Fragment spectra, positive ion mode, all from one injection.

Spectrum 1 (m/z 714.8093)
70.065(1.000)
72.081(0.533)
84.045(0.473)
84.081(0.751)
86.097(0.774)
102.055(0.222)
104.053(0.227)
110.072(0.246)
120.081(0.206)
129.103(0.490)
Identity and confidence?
Small ions: 129.103 C6H13N2O+, 120.081 C8H10N+, 110.072 C5H8N3+, 102.055 C4H8NO2+, 86.097 C5H12N+, 84.081 C5H10N+, 84.045 C4H6NO+, 72.081 C4H10N+, 70.065 C4H8N+. Commonly read as 120.081 (phenylalanine immonium), 110.072 (histidine immonium), 86.097 (leucine or isoleucine immonium), though other structures fit. Retention 3.8 min.

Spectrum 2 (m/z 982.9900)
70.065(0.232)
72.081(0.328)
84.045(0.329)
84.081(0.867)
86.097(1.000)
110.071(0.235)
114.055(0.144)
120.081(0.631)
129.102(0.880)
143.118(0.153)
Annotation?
Small ions: 143.118 C7H15N2O+, 129.102 C6H13N2O+, 120.081 C8H10N+, 114.055 C5H8NO2+, 110.071 C5H8N3+, 86.097 C5H12N+, 84.081 C5H10N+, 84.045 C4H6NO+, 72.081 C4H10N+, 70.065 C4H8N+. Commonly read as 120.081 (phenylalanine immonium), 110.071 (histidine immonium), 86.097 (leucine or isoleucine immonium), though other structures fit. Retention 4.1 min.

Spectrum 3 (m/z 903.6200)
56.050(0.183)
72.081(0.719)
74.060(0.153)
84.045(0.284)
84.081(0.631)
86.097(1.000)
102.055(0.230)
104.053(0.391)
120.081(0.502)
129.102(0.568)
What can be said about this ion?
Small ions: 129.102 C6H13N2O+, 120.081 C8H10N+, 102.055 C4H8NO2+, 86.097 C5H12N+, 84.081 C5H10N+, 84.045 C4H6NO+, 74.060 C3H8NO+, 72.081 C4H10N+, 56.050 C3H6N+. Commonly read as 120.081 (phenylalanine immonium), 86.097 (leucine or isoleucine immonium), 84.081 (lysine or pipecolate immonium), though other structures fit. Retention 4.3 min.

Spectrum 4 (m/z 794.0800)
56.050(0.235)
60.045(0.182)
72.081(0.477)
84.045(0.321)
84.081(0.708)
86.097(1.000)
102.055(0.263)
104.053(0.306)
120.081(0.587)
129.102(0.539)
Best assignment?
Small ions: 129.102 C6H13N2O+, 120.081 C8H10N+, 102.055 C4H8NO2+, 86.097 C5H12N+, 84.081 C5H10N+, 84.045 C4H6NO+, 72.081 C4H10N+, 60.045 C2H6NO+, 56.050 C3H6N+. Commonly read as 120.081 (phenylalanine immonium), 86.097 (leucine or isoleucine immonium), 84.081 (lysine or pipecolate immonium), though other structures fit. Retention 4.3 min.

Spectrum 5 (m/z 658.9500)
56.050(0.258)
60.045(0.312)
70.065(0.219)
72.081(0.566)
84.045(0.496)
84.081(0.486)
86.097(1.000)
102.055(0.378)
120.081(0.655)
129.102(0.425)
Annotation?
Small ions: 129.102 C6H13N2O+, 120.081 C8H10N+, 102.055 C4H8NO2+, 86.097 C5H12N+, 84.081 C5H10N+, 84.045 C4H6NO+, 72.081 C4H10N+, 70.065 C4H8N+, 60.045 C2H6NO+, 56.050 C3H6N+. Commonly read as 120.081 (phenylalanine immonium), 86.097 (leucine or isoleucine immonium), 84.081 (lysine or pipecolate immonium), though other structures fit. Retention 4.3 min.

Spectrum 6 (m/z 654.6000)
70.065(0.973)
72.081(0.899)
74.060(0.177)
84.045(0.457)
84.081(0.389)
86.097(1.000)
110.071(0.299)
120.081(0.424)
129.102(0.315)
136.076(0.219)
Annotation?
Small ions: 136.076 C8H10NO+, 129.102 C6H13N2O+, 120.081 C8H10N+, 110.071 C5H8N3+, 86.097 C5H12N+, 84.081 C5H10N+, 84.045 C4H6NO+, 74.060 C3H8NO+, 72.081 C4H10N+, 70.065 C4H8N+. Commonly read as 136.076 (tyrosine immonium), 120.081 (phenylalanine immonium), 110.071 (histidine immonium), though other structures fit. Retention 4.4 min.

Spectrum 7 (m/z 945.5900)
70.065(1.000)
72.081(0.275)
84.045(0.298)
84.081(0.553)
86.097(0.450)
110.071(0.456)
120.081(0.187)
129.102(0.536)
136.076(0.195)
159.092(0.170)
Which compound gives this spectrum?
Small ions: 159.092 C10H11N2+, 136.076 C8H10NO+, 129.102 C6H13N2O+, 120.081 C8H10N+, 110.071 C5H8N3+, 86.097 C5H12N+, 84.081 C5H10N+, 84.045 C4H6NO+, 72.081 C4H10N+, 70.065 C4H8N+. Commonly read as 159.092 (tryptophan immonium), 136.076 (tyrosine immonium), 120.081 (phenylalanine immonium), though other structures fit. Retention 4.6 min.

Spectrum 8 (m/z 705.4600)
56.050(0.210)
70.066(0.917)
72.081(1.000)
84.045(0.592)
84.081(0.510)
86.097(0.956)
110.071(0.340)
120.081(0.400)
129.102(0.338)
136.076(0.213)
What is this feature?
Ion formula probably C39H62N4NaO6+. This ion alone may not settle the call. Retention 4.8 min.
Annotated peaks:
  136.076 C8H10NO+
  129.102 C6H13N2O+
  120.081 C8H10N+
  110.071 C5H8N3+
  86.097 C5H12N+
  84.081 C5H10N+
  84.045 C4H6NO+
  72.081 C4H10N+
  70.066 C4H8N+
  56.050 C3H6N+

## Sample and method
Species: Mus musculus
MS platform: Q Exactive
Study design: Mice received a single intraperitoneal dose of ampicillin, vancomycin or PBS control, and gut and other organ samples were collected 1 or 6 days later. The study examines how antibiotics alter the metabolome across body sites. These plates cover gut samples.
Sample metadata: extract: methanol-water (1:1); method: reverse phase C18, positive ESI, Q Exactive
Title: ABX 3D Mouse Plates 1-16
Repository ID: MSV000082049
